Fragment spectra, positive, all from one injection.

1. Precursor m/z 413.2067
strong (>30%): 413.2065 [C23H29N2O5+ (precursor)] 85.0285 [C4H5O2+]
medium (5-30%): 176.9926 105.0699 [C8H9+] 86.0967 [C5H12N+] 134.0191 60.0811 [C3H10N+]
weak (<5%): 86.0317 184.0734 312.2580 87.0437 [C4H7O2+] 55.0548
Best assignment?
Tentative composition C23H29N2O5+. RT = 392 s.
Candidates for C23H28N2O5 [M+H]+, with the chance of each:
  C[N+](C)(C)CC(CC(=O)[O-])OC(=O)c1ccccc1NC(=O)CCc1ccccc1 (in silico) 0.12
  other 0.88

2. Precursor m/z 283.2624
strong (>30%): 283.2624 [C18H35O2+ (precursor)]
medium (5-30%): 240.2683 57.0705 [C4H9+] 83.0858 [C6H11+] 95.0854 [C7H11+] 242.2844 69.0703 [C5H9+] 81.0701 [C6H9+] 71.0860 [C5H11+] 98.9756 242.1353 97.1014 [C7H13+] 116.9861 109.1012 [C8H13+] 135.1168 [C10H15+] 158.9970 85.1013 [C6H13+]
weak (<5%): 55.0548 [C4H7+] 149.1331 [C11H17+] 189.0077 121.1015 [C9H13+] 67.0547 [C5H7+]
Identity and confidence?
Ion formula C18H35O2+; adduct and structure open. RT = 432 s

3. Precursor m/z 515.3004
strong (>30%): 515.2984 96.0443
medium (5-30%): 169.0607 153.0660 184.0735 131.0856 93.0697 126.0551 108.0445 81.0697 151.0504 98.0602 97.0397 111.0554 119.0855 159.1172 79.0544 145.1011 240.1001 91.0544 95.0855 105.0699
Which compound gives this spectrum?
Small ions: 169.0607 C7H9N2O3+, 159.1172 C12H15+, 153.0660 C7H9N2O2+, 145.1011 C11H13+, 131.0856 C10H11+, 126.0551 C6H8NO2+, 119.0855 C9H11+, 111.0554 C5H7N2O+, 108.0445 C6H6NO+, 105.0699 C8H9+, 98.0602 C5H8NO+, 97.0397 C4H5N2O+, 96.0443 C5H6NO+, 95.0855 C7H11+, 93.0697 C7H9+, 91.0544 C7H7+, 81.0697 C6H9+, 79.0544 C6H7+. Commonly read as 91.0544 (benzyl or tropylium), though other structures fit. No formula scored well. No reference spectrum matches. RT = 407 s

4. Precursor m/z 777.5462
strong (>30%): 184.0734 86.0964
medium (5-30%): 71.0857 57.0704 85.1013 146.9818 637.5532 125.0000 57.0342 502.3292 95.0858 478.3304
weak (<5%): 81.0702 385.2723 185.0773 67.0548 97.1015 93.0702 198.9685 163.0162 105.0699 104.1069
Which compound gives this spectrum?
Small ions: 95.0858 C7H11+, 86.0964 C5H12N+, 85.1013 C6H13+, 71.0857 C5H11+, 57.0704 C4H9+. No formula scored well. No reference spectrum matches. RT = 507 s

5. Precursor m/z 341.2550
strong (>30%): 341.2549 [C17H33N4O3+ (precursor)] 158.0926 [C6H12N3O2+] 175.1191 [C6H15N4O2+] 60.0561
medium (5-30%): 70.0655 [C4H8N+] 116.0706 [C5H10NO2+] 210.0076 130.0974 [C5H12N3O+]
weak (<5%): 192.0016 68.9156
What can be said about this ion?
Likely the lipid FA 11:1 amide of arginine (C17H32N4O3, [M+H]+). RT = 336 s

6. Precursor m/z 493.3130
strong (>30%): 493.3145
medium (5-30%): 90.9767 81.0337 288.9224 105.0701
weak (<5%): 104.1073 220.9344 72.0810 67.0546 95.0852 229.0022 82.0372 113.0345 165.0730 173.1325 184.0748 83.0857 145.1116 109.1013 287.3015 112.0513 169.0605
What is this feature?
Small ions: 173.1325 C13H17+, 169.0605 C7H9N2O3+, 113.0345 C4H5N2O2+, 109.1013 C8H13+, 105.0701 C8H9+, 104.1073 C5H14NO+, 95.0852 C7H11+, 83.0857 C6H11+, 81.0337 C5H5O+, 72.0810 C4H10N+, 67.0546 C5H7+. Commonly read as 104.1073 (choline), though other structures fit. No formula scored well. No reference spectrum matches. RT = 435 s

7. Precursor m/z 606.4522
strong (>30%): 184.0734 [C5H15NO4P+] 104.1070 [C5H14NO+]
medium (5-30%): 86.0966 [C5H12N+] 606.4507 [C32H65NO7P+ (precursor)] 124.9997 [C2H6O4P+] 60.0812 [C3H10N+]
weak (<5%): 588.4382 185.0758
Identity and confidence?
Likely the lipid LPC 24:1 (C32H64NO7P, [M+H]+). RT = 502 s

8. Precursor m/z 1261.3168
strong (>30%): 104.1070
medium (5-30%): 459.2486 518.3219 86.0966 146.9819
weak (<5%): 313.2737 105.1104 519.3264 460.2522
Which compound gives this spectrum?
Small ions: 104.1070 C5H14NO+, 86.0966 C5H12N+. Commonly read as 104.1070 (choline), though other structures fit. No formula scored well. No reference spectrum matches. RT = 378 s

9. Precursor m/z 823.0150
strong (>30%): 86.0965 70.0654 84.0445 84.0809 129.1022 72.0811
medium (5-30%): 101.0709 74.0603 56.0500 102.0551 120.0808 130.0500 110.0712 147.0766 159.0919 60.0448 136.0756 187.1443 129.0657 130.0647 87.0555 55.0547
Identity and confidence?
Small ions: 159.0919 C10H11N2+, 147.0766 C5H11N2O3+, 136.0756 C8H10NO+, 130.0647 C9H8N+, 130.0500 C5H8NO3+, 129.1022 C6H13N2O+, 129.0657 C5H9N2O2+, 120.0808 C8H10N+, 110.0712 C5H8N3+, 102.0551 C4H8NO2+, 101.0709 C4H9N2O+, 87.0555 C3H7N2O+, 86.0965 C5H12N+, 84.0809 C5H10N+, 84.0445 C4H6NO+, 74.0603 C3H8NO+, 72.0811 C4H10N+, 70.0654 C4H8N+, 60.0448 C2H6NO+, 56.0500 C3H6N+, 55.0547 C4H7+. Commonly read as 120.0808 (phenylalanine immonium), 110.0712 (histidine immonium), 86.0965 (leucine or isoleucine immonium), though other structures fit. No formula scored well. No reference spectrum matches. RT = 318 s

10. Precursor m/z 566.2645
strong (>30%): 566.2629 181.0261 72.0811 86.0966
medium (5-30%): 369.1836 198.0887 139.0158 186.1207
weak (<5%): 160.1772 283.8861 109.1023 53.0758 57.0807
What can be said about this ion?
Small ions: 86.0966 C5H12N+, 72.0811 C4H10N+. Commonly read as 86.0966 (leucine or isoleucine immonium), though other structures fit. No formula scored well. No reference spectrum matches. RT = 292 s

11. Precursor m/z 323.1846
strong (>30%): 57.0704 [C4H9+] 115.0390 [C5H7O3+] 323.1848 [C18H27O5+ (precursor)] 207.1016 [C12H15O3+] 239.1280 [C13H19O4+ (loss of C5H8O)]
medium (5-30%): 241.1267 231.1381 [C15H19O2+ (loss of C3H8O3)] 81.0702 [C6H9+] 95.0856 [C7H11+] 263.1644 [C16H23O3+ (loss of C2H4O2)] 291.1591 [C17H23O4+ (loss of CH4O)] 87.0442 [C4H7O2+] 104.1069 256.0034 291.1281 306.1522 189.1279 [C13H17O+] 184.0733 240.0994 151.0386 [C8H7O3+] 109.1010 [C8H13+] 97.1015 [C7H13+]
What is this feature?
Tentative composition C18H27O5+. RT = 397 s

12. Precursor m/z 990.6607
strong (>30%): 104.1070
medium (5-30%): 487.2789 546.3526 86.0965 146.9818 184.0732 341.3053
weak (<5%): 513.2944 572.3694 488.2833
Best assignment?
Small ions: 104.1070 C5H14NO+, 86.0965 C5H12N+. Commonly read as 104.1070 (choline), though other structures fit. No formula scored well. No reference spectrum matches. RT = 421 s

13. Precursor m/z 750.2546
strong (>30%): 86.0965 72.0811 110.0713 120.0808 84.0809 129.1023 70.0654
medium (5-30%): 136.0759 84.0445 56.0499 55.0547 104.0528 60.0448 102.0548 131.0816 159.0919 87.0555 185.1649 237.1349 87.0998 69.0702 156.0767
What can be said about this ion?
Small ions: 159.0919 C10H11N2+, 156.0767 C6H10N3O2+, 136.0759 C8H10NO+, 131.0816 C5H11N2O2+, 129.1023 C6H13N2O+, 120.0808 C8H10N+, 110.0713 C5H8N3+, 102.0548 C4H8NO2+, 87.0555 C3H7N2O+, 86.0965 C5H12N+, 84.0809 C5H10N+, 84.0445 C4H6NO+, 72.0811 C4H10N+, 70.0654 C4H8N+, 69.0702 C5H9+, 60.0448 C2H6NO+, 56.0499 C3H6N+, 55.0547 C4H7+. Commonly read as 136.0759 (tyrosine immonium), 120.0808 (phenylalanine immonium), 110.0713 (histidine immonium), though other structures fit. No formula scored well. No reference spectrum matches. RT = 279 s

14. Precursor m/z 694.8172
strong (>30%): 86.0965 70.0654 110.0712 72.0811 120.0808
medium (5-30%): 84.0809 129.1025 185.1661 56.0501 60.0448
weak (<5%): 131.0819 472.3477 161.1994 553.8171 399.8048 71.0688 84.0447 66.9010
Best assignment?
Small ions: 129.1025 C6H13N2O+, 120.0808 C8H10N+, 110.0712 C5H8N3+, 86.0965 C5H12N+, 84.0809 C5H10N+, 72.0811 C4H10N+, 70.0654 C4H8N+, 60.0448 C2H6NO+. Commonly read as 120.0808 (phenylalanine immonium), 110.0712 (histidine immonium), 86.0965 (leucine or isoleucine immonium), though other structures fit. No formula scored well. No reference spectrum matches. RT = 276 s

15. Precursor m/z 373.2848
strong (>30%): 356.2592 [C23H34NO2+ (loss of NH3)] 61.0401 95.0856 [C7H11+] 313.2527 [C22H33O+ (loss of CH4N2O)] 133.1012 [C10H13+] 81.0701 [C6H9+]
medium (5-30%): 93.0700 [C7H9+] 90.9767 147.1169 [C11H15+] 107.0856 [C8H11+] 135.1167 [C10H15+] 330.2796 [C22H36NO+ (loss of HNCO)] 145.1013 [C11H13+] 105.0699 [C8H9+] 67.0546 [C5H7+] 131.0855 [C10H11+] 121.1014 [C9H13+] 175.1480 [C13H19+] 109.1013 [C8H13+] 161.1323 [C12H17+] 373.2827 [C23H37N2O2+ (precursor)] 119.0856 [C9H11+]
Annotation?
Ion C23H37N2O2+, likely [M+H]+ of C23H36N2O2; structure open. RT = 458 s.
Candidates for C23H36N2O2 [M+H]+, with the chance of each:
  CCC=CCC=CCC=CCC=CCC=CCCCCCC(=O)NC(N)=O (in silico) 0.17
  CC12C=CCC1C1CCC3CCCC(C(C)(C=O)NC(N)=O)C3(C)C1CC2 0.11
  other 0.72

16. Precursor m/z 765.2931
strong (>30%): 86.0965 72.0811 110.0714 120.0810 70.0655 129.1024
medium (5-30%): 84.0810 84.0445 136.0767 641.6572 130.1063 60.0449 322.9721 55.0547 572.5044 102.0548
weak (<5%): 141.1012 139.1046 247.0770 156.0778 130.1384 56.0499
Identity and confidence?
Small ions: 129.1024 C6H13N2O+, 120.0810 C8H10N+, 110.0714 C5H8N3+, 102.0548 C4H8NO2+, 86.0965 C5H12N+, 84.0810 C5H10N+, 84.0445 C4H6NO+, 72.0811 C4H10N+, 70.0655 C4H8N+, 60.0449 C2H6NO+, 55.0547 C4H7+. Commonly read as 120.0810 (phenylalanine immonium), 110.0714 (histidine immonium), 86.0965 (leucine or isoleucine immonium), though other structures fit. No formula scored well. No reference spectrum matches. RT = 285 s

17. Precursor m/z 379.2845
strong (>30%): 95.0855 [C7H11+] 289.2525 [C20H33O+ (loss of C3H6O3)] 81.0701 [C6H9+] 67.0546 [C5H7+] 109.1013 [C8H13+] 121.1013 [C9H13+] 189.0057 107.0856 [C8H11+] 93.0699 [C7H9+] 271.2414 [C20H31+]
medium (5-30%): 131.0855 [C10H11+] 145.1014 [C11H13+] 135.1163 [C10H15+] 187.1477 [C14H19+] 339.1840 379.2844 [C23H39O4+ (precursor)] 174.9900 185.0109 173.1328 [C13H17+] 203.0216 123.1168 [C9H15+] 79.0544 [C6H7+]
What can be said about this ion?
Tentatively the lipid FA 20:3 ester of lactic acid (C23H38O4, [M+H]+). RT = 500 s

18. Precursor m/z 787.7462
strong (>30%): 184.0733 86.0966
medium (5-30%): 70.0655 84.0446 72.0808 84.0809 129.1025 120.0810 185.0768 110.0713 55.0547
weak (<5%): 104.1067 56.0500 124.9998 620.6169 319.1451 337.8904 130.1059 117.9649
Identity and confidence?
Small ions: 129.1025 C6H13N2O+, 120.0810 C8H10N+, 110.0713 C5H8N3+, 86.0966 C5H12N+, 84.0809 C5H10N+, 84.0446 C4H6NO+, 72.0808 C4H10N+, 70.0655 C4H8N+, 55.0547 C4H7+. Commonly read as 84.0809 (lysine or pipecolate immonium), 84.0446 (glutamate or glutamine fragment), 70.0655 (proline immonium), though other structures fit. No formula scored well. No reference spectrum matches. RT = 341 s

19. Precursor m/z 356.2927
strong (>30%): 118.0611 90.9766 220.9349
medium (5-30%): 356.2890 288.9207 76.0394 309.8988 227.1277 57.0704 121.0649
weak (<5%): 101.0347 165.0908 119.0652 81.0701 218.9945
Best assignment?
Small ions: 121.0649 C8H9O+, 76.0394 C2H6NO2+, 57.0704 C4H9+. No formula scored well. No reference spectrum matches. RT = 391 s

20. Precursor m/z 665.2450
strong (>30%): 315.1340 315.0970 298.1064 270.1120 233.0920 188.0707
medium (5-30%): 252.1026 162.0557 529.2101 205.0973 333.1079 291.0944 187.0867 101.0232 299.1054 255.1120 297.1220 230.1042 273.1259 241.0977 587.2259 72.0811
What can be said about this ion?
Small ions: 101.0232 C4H5O3+, 72.0811 C4H10N+. Ranked ion formulas (unconfirmed): C33H37N4O11+ 0.08. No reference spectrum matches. RT = 312 s

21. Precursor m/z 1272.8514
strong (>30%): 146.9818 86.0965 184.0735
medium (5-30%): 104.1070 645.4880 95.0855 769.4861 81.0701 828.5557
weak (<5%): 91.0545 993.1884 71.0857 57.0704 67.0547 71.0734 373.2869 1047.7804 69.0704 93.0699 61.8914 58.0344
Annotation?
Small ions: 104.1070 C5H14NO+, 95.0855 C7H11+, 86.0965 C5H12N+, 81.0701 C6H9+. Commonly read as 104.1070 (choline), though other structures fit. No formula scored well. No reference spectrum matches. RT = 423 s

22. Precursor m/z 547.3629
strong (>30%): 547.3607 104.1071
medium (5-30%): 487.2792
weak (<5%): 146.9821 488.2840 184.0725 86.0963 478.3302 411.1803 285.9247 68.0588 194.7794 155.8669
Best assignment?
Small ions: 104.1071 C5H14NO+, 86.0963 C5H12N+. Commonly read as 104.1071 (choline), though other structures fit. No formula scored well. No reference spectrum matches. RT = 472 s
